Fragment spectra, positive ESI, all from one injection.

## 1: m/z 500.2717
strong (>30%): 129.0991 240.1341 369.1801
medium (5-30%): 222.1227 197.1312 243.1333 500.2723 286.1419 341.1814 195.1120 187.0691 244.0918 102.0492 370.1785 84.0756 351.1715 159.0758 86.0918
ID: Low-mass fragments fit 159.0758 C6H11N2O3+. Retention 3.0 min.

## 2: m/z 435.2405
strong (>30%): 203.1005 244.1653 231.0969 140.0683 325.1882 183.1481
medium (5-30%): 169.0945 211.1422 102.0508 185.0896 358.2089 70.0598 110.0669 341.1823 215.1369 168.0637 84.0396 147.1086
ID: Reads as magnesium adduct ion (MgC15H38N3O8Na+). Retention 3.0 min.

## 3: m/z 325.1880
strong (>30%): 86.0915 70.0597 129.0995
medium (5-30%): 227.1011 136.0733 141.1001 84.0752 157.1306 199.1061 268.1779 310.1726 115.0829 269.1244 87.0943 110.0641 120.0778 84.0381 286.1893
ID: Neutral losses: C4H8 to 269.1244. Retention 3.0 min.

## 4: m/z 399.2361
strong (>30%): 286.1513 399.2358 [C17H31N6O5+ (precursor)]
medium (5-30%): 209.0905 [C8H11N5O2+•] 251.1114 240.1451 [C10H18N5O2+ (C7H13NO3 lost)] 268.1399 [C11H18N5O3+ (C6H13NO2 lost)] 110.0698 181.0955 70.0593 226.1184 [C10H16N3O3+ (C7H15N3O2 lost)] 84.0389 86.0931 129.0975 84.0766 287.1516 102.0523 271.1831 159.0724
ID: C17H31N6O5+; most likely C17H30N6O5 as [M+H]+. No structure assigned. This scan alone may not settle the call. Retention 3.1 min.

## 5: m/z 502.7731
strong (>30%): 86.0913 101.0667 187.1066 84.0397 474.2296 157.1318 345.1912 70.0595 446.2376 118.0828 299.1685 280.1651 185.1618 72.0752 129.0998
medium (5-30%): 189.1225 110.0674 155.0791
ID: No annotation. Retention 3.2 min.

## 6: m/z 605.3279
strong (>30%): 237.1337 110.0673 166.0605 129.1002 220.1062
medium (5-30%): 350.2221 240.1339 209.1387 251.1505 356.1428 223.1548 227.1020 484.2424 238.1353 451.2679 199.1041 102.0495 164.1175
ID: Low-mass fragments fit 164.1175 C9H14N3+. Retention 3.2 min.

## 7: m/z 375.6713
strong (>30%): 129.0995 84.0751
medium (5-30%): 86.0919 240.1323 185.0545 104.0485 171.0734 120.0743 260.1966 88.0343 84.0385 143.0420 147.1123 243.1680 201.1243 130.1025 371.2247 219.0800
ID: Low-mass fragments fit 147.1123 C6H15N2O2+. Retention 3.2 min.

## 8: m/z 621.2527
strong (>30%): 185.0889 213.0854 [C7H11N5O3+•] 342.1291 [C14H20N3O7+] 129.1002 102.0503 457.1592
medium (5-30%): 84.0385 227.1039 [C11H11N6+] 86.0917 343.1317 199.1079 [C9H15N2O3+] 70.0590 246.0748 [C13H12NO4+] 196.0612 [C10H6N5+] 280.1294 [C13H18N3O4+] 540.0111 477.9850 328.1319 [C22H18NO2+]
ID: Ion formula C27H37N6O11+; adduct and structure open. Retention 3.3 min.

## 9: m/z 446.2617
strong (>30%): 86.0916 219.1336 [C9H19N2O4+] 315.1686 [C18H23N2O3+ (CH13N3O4 lost)] 201.1207 171.1106 132.0980
medium (5-30%): 258.1438 [C11H20N3O4+ (C8H16N2O3 lost)] 202.0816 [C7H12N3O4+] 228.1343 [C10H18N3O3+] 173.1277 [C8H17N2O2+] 145.0580 70.0609 120.0785 203.1020 [C8H15N2O4+] 269.1610 [C12H21N4O3+ (C7H15NO4 lost)] 297.1559 [C13H21N4O4+ (C6H15NO3 lost)] 174.0859 316.1698
ID: Ion formula probably C19H36N5O7+. Retention 3.3 min.

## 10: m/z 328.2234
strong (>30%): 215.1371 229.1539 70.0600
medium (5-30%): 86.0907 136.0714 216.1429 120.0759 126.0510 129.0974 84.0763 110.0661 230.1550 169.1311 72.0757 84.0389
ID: Ion formula C16H30N3O4+; adduct and structure open. Retention 3.3 min.

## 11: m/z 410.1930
strong (>30%): 201.1220 [C9H17N2O3+]
medium (5-30%): 86.0914 136.0730 165.0521 [C7H7N3O2+•] 202.1247 182.0797 [C9H12NO3+] 141.0992 156.0996 183.1112
weak (<5%): 110.0680 70.0583 129.0992 229.1182 [C10H17N2O4+ (C9H11NO3 lost)]
ID: [M+H]+ of C19H27N3O7; a weak lead is Leu-Asp-Tyr, CC(C)CC(N)C(=O)NC(CC(=O)O)C(=O)NC(Cc1ccc(O)cc1)C(=O)O or something close to it. This scan alone may not settle the call. Retention 3.3 min.

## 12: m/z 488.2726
strong (>30%): 286.1389 [C12H20N3O5+] 159.0737 171.1102 187.0696 [C5H9N5O3+•] 143.1155 86.0906 132.0985 72.0754 203.1376 244.1652 [C11H22N3O3+] 325.1882 258.1067
medium (5-30%): 211.1446 [C11H19N2O2+] 291.1482 231.0969 [C9H15N2O5+] 183.1462 358.2095 [C17H30N2O6+•] 141.0617
ID: Ion formula probably C21H38N5O8+. Retention 3.3 min.

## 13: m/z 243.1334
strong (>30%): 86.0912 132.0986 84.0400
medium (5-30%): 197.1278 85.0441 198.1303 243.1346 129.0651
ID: Ion formula probably C11H19N2O4+. This scan alone may not settle the call. Some main peaks are unassigned, so the spectrum may be mixed. Retention 3.3 min.

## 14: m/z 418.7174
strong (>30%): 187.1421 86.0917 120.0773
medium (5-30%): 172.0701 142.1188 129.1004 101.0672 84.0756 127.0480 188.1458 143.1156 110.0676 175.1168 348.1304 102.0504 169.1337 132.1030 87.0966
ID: Low-mass fragments fit 169.1337 C9H17N2O+. Retention 3.4 min.

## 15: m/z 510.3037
strong (>30%): 110.0671 223.1541 251.1500 [C12H19N4O2+]
medium (5-30%): 178.1331 [C10H16N3+] 361.2014 242.1464 70.0594 129.0976 510.3104 86.0940 120.0776 243.1303 [C6H19N4O6+] 136.0726 224.1596 141.0636 84.0397 138.0625 215.1416
ID: C23H40N7O6+; most likely C23H39N7O6 as [M+H]+. No structure assigned. Retention 3.4 min.

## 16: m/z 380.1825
strong (>30%): 235.1069 [C12H15N2O3+ (C6H11NO3 lost)] 120.0772
medium (5-30%): 175.0854 [C10H11N2O+] 190.0851 [C11H12NO2+ (C7H14N2O4 lost)] 130.0625 136.0723 [C3H10N3O3+] 110.0671 86.0921 217.0961 [C12H13N2O2+ (C6H13NO4 lost)] 172.0730 129.0942 189.1035 237.1105 236.1088 201.1223 [C9H17N2O3+ (C9H9NO3 lost)] 88.0271 127.0835 218.0807 [C12H12NO3+ (C6H14N2O3 lost)]
ID: [M+H]+ of C18H25N3O6; a weak lead is Asp-Phe-Val, CC(C)C(NC(=O)C(Cc1ccccc1)NC(=O)C(N)CC(=O)O)C(=O)O or something close to it. Likely class: Polypeptides. Retention 3.4 min.
Structure candidates for C18H25N3O6 [M+H]+, most likely first: 0.61 Asp-Phe-Val, CC(C)C(NC(=O)C(Cc1ccccc1)NC(=O)C(N)CC(=O)O)C(=O)O; 0.39 not listed

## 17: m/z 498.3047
strong (>30%): 498.3038 [C22H40N7O6+ (precursor)] 86.0907 399.2364 268.1404 [C11H18N5O3+]
medium (5-30%): 70.0604 110.0679 240.1432 [C9H22NO6+] 286.1549 209.0964 [C15H13O+] 112.0827 136.0738 [C6H8N4+•] 251.1139 [C11H15N4O3+] 129.1004 400.2366 201.1237 [C9H17N2O3+] 231.1693 [C11H23N2O3+] 113.0670 102.0505
ID: C22H40N7O6+; most likely C22H39N7O6 as [M+H]+. No structure assigned. Retention 3.5 min.
Structure candidates for C22H39N7O6 [M+H]+, most likely first: 0.12 CC(C)CC(NC(=O)C(CCCNC(=N)N)NC(=O)C1CCC(=O)N1)C(=O)NC(C(=O)O)C(C)C (in silico); 0.05 CCC(C)C(NC(=O)C(CCCNC(=N)N)NC(=O)C1CCC(=O)N1)C(=O)NC(C(=O)O)C(C)C (in silico); 0.83 not listed

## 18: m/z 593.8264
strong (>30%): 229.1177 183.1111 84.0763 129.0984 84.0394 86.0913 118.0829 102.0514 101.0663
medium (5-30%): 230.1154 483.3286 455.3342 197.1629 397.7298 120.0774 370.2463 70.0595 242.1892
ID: Not annotated. Retention 3.5 min.

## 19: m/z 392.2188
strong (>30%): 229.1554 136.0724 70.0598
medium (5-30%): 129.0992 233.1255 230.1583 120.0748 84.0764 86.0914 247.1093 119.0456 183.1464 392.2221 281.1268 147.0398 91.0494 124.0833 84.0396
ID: Ion formula C20H30N3O5+; adduct and structure open. Retention 3.5 min.

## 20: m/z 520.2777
strong (>30%): 203.1022 [C8H15N2O4+] 143.1152 120.0775 279.1345 [C14H19N2O4+] 171.1107
medium (5-30%): 70.0605 350.1713 204.1060 86.0916 280.1367 245.1274 [C14H17N2O2+] 185.1280 [C9H17N2O2+] 144.1185 217.1314 141.0993 159.0848
weak (<5%): 136.0729 84.0766
ID: Ion formula probably C25H38N5O7+. Retention 3.6 min.

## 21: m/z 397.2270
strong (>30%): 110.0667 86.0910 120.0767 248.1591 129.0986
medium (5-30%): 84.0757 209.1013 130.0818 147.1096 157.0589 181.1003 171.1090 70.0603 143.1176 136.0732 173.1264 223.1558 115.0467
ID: Low-mass fragments fit 143.1176 C7H15N2O+. Retention 3.6 min.

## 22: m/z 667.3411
strong (>30%): 230.1122 [C9H16N3O4+] 297.1548
medium (5-30%): 325.1498 129.0992 70.0596 298.1594 213.0864 [C9H13N2O4+] 231.1136 110.0675 86.0915 133.0565
weak (<5%): 343.1951 [C14H31O9+] 440.2393 72.0758 102.0522
ID: Ion formula probably C29H47N8O10+. Retention 3.6 min.

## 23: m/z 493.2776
strong (>30%): 156.0748 110.0668
medium (5-30%): 86.0914 493.2785 [C23H37N6O6+ (precursor)] 197.1294 269.1569 [C7H21N6O5+] 157.0780 84.0407 183.1460 235.1071 [C12H15N2O3+] 70.0603 120.0767
weak (<5%): 175.0865 [C10H11N2O+] 129.0991 223.1529 [C10H23O5+] 186.1211
ID: Ion formula probably C23H37N6O6+. Retention 3.6 min.

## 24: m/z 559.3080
strong (>30%): 201.1216 229.1178 [C10H17N2O4+]
medium (5-30%): 101.0667 197.1259 [C8H15N5O+•] 84.0394 357.1765 [C15H25N4O6+] 110.0673 86.0913 188.0682 230.1171 [C14H16NO2+] 215.1375 358.1675 141.0998 187.1416 156.1004 136.0726 203.1364 313.1868 [C14H25N4O4+]
ID: C24H43N6O9+; most likely C24H42N6O9 as [M+H]+. No structure assigned. Retention 3.6 min.

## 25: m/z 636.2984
strong (>30%): 201.1216 229.1174 [C10H17N2O4+]
medium (5-30%): 173.0899 101.0662 145.0946 357.1782 419.1585 328.1273 244.0921 [C9H14N3O5+] 120.0770 202.1236 390.1772 [C18H24N5O5+] 243.1091 [C9H15N4O4+] 226.0829 [C10H8N7+] 84.0406 166.0846 [C7H10N4O+•] 263.1025 86.0918
ID: C28H42N7O10+; most likely C28H41N7O10 as [M+H]+. No structure assigned. Retention 3.6 min.

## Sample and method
Sample origin: Homo sapiens
MS platform: maXis
Clinical group: cystic fibrosis
Method: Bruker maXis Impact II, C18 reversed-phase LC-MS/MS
Extract: ethyl acetate and methanol
Material: sputum
Dataset: Longitudinal CF Sputum Samples
